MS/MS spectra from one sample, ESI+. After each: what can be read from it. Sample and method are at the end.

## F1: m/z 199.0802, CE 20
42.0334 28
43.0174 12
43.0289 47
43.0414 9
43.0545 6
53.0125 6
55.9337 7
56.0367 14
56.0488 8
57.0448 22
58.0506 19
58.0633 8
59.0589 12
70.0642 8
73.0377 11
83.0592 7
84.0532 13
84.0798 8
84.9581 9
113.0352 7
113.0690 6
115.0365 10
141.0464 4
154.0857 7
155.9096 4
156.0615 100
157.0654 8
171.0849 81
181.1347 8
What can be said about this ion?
Precursor loses CO to 171.0849. Ion C7H11N4O3+, likely [M+H]+ of C7H10N4O3; structure open. Retention time: 173 s.
Structure candidates for C7H10N4O3 [M+H]+, most likely first: 7% N-(2-amino-4,6-dimethoxypyrimidin-5-yl)formamide, COc1nc(N)nc(OC)c1NC=O; 4% 6-Amino-5-formamido-1,3-dimethyluracil, Cn1c(N)c(NC=O)c(=O)n(C)c1=O; 89% other

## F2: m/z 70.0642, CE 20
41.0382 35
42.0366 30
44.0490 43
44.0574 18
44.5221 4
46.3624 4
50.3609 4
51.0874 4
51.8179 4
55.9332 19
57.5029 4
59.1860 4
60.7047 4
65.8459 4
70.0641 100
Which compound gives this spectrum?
Composition C4H8N+; not identified further. A better scan would help confirm this. Retention time: 181 s.

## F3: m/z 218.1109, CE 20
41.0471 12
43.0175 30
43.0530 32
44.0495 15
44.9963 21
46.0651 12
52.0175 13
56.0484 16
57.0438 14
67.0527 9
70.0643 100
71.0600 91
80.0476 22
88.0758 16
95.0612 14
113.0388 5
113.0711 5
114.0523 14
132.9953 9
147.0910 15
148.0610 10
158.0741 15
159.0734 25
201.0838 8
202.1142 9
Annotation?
Tentative composition C8H16N3O4+. Class: Carboxylic acids and derivatives. Retention time: 171 s.
Structure candidates for C8H15N3O4 [M+H]+, most likely first: 34% Acetylcitrulline, CC(=O)NC(CCCNC(N)=O)C(=O)O; 66% other

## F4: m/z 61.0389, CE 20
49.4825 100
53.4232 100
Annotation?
Tentative composition CH5N2O+. A better scan would help confirm this. Retention time: 174 s.

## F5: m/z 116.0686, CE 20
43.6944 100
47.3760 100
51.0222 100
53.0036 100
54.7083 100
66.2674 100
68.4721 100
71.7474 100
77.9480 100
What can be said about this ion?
Composition C5H10NO2+; not identified further. A better scan would help confirm this. Much of the strong signal is not assigned to this ion. Retention time: 176 s.

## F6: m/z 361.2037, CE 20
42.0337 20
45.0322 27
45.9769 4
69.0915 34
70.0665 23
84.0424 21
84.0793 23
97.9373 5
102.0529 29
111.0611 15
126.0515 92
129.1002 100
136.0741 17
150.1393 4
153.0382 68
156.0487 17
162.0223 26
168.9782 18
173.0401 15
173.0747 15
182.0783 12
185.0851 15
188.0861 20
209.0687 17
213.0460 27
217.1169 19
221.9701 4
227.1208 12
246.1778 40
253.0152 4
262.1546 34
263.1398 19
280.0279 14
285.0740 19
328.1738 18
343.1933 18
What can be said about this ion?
Precursor loses H2O to 343.1933. By mass alone: 102.0529 C4H8NO2+, 84.0793 C5H10N+, 70.0665 C4H8N+, 45.0322 C2H5O+, 42.0337 C2H4N+. Commonly read as 84.0793 (lysine or pipecolate immonium), 70.0665 (proline immonium), though other structures fit. Retention time: 173 s.

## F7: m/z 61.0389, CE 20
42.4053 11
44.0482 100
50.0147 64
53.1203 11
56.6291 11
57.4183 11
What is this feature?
Tentative composition CH5N2O+. A better scan would help confirm this. Much of the strong signal is not assigned to this ion. Retention time: 172 s.

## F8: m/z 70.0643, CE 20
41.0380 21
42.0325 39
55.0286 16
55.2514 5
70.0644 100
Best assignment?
Precursor loses C2H4 to 42.0325. Composition C4H8N+; not identified further. A better scan would help confirm this. Retention time: 182 s.
Structure candidates for C4H7N [M+H]+, most likely first: 12% 2-methylcyclopropan-1-imine, CC1CC1=N; 3% 2-methylideneazetidine, C=C1CCN1; 3% 1-Pyrroline, C1=NCCC1; 82% other

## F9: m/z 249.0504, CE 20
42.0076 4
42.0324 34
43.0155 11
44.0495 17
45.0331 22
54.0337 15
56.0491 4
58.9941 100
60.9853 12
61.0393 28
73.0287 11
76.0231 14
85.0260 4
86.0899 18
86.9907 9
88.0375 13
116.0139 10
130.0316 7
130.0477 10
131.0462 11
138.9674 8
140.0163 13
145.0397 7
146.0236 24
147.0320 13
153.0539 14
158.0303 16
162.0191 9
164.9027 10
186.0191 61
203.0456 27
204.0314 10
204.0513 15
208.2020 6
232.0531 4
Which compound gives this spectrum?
Precursor loses CH3NO to 204.0314, CH2O2 to 203.0456. By mass alone: 88.0375 C3H6NO2+, 54.0337 C3H4N+, 45.0331 C2H5O+, 44.0495 C2H6N+, 42.0324 C2H4N+. Ranked ion formulas (unconfirmed): C8H13N2O5S+, score 0.23. Retention time: 171 s.

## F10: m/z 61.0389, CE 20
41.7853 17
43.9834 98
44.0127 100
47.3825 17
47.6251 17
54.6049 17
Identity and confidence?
Precursor loses NH3 to 44.0127. Tentatively Urea, NC(N)=O or a related isomer (CH4N2O, [M+H]+). Retention time: 175 s.

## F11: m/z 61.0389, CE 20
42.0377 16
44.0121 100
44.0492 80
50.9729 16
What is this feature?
Precursor loses NH3 to 44.0121. Tentatively Urea, NC(N)=O or a related isomer (CH4N2O, [M+H]+). Much of the strong signal is not assigned to this ion. Retention time: 175 s.

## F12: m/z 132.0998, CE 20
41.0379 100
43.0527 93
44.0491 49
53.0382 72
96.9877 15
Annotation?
Precursor loses C3H9NO2 to 41.0379. Ion C6H14NO2+, likely [M+H]+ of C6H13NO2; structure open. Retention time: 180 s.
Structure candidates for C6H13NO2 [M+H]+, most likely first: 37% Leucine, CC(C)CC(N)C(=O)O; 63% other

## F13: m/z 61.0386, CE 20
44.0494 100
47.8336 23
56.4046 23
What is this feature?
Tentative composition CH5N2O+. A better scan would help confirm this. Retention time: 176 s.

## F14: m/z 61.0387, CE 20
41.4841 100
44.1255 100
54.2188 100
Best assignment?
Tentative composition CH5N2O+. A better scan would help confirm this. Much of the strong signal is not assigned to this ion. Retention time: 173 s.

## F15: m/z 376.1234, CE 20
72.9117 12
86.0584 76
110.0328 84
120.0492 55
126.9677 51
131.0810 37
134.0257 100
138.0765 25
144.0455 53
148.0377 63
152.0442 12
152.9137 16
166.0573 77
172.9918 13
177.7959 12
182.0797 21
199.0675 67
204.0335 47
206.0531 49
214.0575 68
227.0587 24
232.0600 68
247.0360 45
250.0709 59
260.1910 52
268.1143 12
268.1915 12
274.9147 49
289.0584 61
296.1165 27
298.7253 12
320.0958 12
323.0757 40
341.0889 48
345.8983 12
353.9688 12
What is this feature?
Precursor loses H2O + NH3 to 341.0889. By mass alone: 86.0584 C4H8NO+. Retention time: 181 s.

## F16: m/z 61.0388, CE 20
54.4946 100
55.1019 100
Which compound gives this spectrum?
Tentative composition CH5N2O+. A better scan would help confirm this. Retention time: 179 s.

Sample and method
Organism: Homo sapiens
Acquired on: Bruker TIMS tof MS
Sample metadata: material: urine; extract: FASP filtrate; chromatography: Reversed phase; Bruker Intensity Solo 1.8 C18-2 (2.1 × 100 mm 1.8 μm 90 Å); sample source: Urine; factor: Metabolite peak Area
Project: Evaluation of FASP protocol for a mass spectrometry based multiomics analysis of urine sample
